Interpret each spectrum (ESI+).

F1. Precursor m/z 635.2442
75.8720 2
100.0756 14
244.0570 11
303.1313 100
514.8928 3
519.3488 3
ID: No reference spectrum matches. Ranked ion formulas (unconfirmed): C30H39N2O13+, score 0.17. Fragments with one fitting formula: 100.0756 C5H10NO+. RT = 0.6 min

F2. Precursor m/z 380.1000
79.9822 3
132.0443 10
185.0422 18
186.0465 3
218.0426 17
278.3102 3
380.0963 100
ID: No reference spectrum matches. Ranked ion formulas (unconfirmed): C12H25NNaO7P2+, score 0.34. RT = 1.9 min

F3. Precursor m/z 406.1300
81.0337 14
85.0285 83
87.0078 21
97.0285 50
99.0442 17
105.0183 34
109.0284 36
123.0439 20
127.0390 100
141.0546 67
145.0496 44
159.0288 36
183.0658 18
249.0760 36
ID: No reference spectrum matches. Ranked ion formulas (unconfirmed): C23H20NO6+, score 0.25. Fragments with one fitting formula: 141.0546 C7H9O3+, 127.0390 C6H7O3+, 109.0284 C6H5O2+, 105.0183 C3H5O4+, 99.0442 C5H7O2+, 97.0285 C5H5O2+, 87.0078 C3H3O3+, 85.0285 C4H5O2+, 81.0337 C5H5O+. RT = 2.3 min

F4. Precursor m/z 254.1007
87.0443 59 C4H7O2+
101.0603 7 C5H9O2+
124.9228 4
135.9065 4
172.0970 100 C8H14NO3+
186.1130 16 C9H16NO3+
194.0798 8 C8H13NNaO3+
215.2695 4
217.0322 7
222.0236 16
231.0299 19
254.0997 10 precursor
ID: [M+Na]+ of C10H17NO5; best candidate, uncertain: 2-[acetyl(2-acetyloxyethyl)amino]ethyl acetate, CC(=O)OCCN(CCOC(C)=O)C(C)=O. RT = 2.8 min.
Candidates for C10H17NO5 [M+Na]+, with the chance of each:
  2-[acetyl(2-acetyloxyethyl)amino]ethyl acetate, CC(=O)OCCN(CCOC(C)=O)C(C)=O (63%)
  other (37%)

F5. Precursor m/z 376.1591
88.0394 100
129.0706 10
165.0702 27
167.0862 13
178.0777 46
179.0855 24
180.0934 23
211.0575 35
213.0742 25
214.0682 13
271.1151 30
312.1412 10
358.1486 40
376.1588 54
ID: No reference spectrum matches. Ranked ion formulas (unconfirmed): C14H27NNaO9+, score 0.49; C20H26NO4S+, score 0.22. Mass differences fit H2O to 358.1486. Fragments with one fitting formula: 129.0706 C10H9+, 88.0394 C3H6NO2+. RT = 3.1 min

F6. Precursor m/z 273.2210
81.0702 9 C6H9+
84.8711 8
94.1277 9
95.0853 10 C7H11+
97.1021 8 C7H13+
100.8895 8
123.1174 10 C9H15+
147.1174 11 C11H15+
232.9852 10
255.2102 36 C19H27+
271.1665 9
273.2203 100 precursor
ID: Ion C19H29O+, likely [M+H]+ of C19H28O; structure open. RT = 4.6 min

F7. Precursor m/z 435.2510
81.0701 16 C6H9+
83.0857 6 C6H11+
95.0856 14 C7H11+
98.9843 19 H4O4P+
107.0858 5 C8H11+
109.1016 13 C8H13+
119.0856 100 C9H11+
120.0897 5
121.1014 5 C9H13+
123.1173 4 C9H15+
155.0108 33 C3H8O5P+
245.2262 11 C18H29+
263.2365 29 C18H31O+
337.2739 39 C21H37O3+
ID: Ion C21H40O7P+, likely [M+H]+ of C21H39O7P; structure open. Likely class: Glycerophospholipids. RT = 5.3 min

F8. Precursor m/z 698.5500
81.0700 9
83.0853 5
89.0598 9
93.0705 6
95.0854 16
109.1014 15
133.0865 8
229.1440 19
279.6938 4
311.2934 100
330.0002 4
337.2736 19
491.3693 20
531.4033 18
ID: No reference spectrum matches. No confident formula. Fragments with one fitting formula: 133.0865 C6H13O3+, 109.1014 C8H13+, 95.0854 C7H11+, 93.0705 C7H9+, 89.0598 C4H9O2+, 81.0700 C6H9+. RT = 6.0 min

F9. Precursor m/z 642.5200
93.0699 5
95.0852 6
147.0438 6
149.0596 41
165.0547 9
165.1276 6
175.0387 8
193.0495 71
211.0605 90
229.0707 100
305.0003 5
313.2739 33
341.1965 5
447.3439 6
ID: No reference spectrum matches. No confident formula. Fragments with one fitting formula: 165.1276 C11H17O+, 95.0852 C7H11+, 93.0699 C7H9+. RT = 6.5 min

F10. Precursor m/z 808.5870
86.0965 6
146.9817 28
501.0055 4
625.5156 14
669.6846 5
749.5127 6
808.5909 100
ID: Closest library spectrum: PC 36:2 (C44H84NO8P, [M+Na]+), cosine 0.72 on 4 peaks; too weak to name it. No confident formula. Mass differences fit C3H9N to 749.5127. Fragments with one fitting formula: 86.0965 C5H12N+. Often a marker: 86.0965 (leucine or isoleucine immonium); isomers are possible. RT = 7.0 min

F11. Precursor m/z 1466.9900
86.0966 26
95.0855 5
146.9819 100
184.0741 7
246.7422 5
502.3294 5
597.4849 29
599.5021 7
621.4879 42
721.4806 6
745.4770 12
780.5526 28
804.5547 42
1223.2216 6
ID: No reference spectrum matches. No confident formula. Fragments with one fitting formula: 95.0855 C7H11+, 86.0966 C5H12N+. RT = 7.7 min

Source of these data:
Organism: Zea mays
Mass spectrometer: Q-Exactive
Preparation in this study: Plant tissue extracts analysed by untargeted LC-MS/MS on a Q-Exactive.
Study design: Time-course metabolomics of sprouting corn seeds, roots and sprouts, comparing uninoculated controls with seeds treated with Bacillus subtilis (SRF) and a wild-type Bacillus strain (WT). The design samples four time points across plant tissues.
Treatment: uninoculated control
Material: root
Time: time point T3
Study: Corn Time Laps II
